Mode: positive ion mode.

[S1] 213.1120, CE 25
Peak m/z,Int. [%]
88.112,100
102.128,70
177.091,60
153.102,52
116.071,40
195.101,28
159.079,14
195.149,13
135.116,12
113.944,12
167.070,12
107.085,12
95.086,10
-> Tentative composition C11H17O4+. This spectrum alone may not be enough to confirm it. The spectrum may be mixed. Eluted at 55 s.

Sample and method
Instrument: Thermo Q Exactive Plus Orbitrap
Run type: pooled QC
Method: positive mode, reversed phase C18
Run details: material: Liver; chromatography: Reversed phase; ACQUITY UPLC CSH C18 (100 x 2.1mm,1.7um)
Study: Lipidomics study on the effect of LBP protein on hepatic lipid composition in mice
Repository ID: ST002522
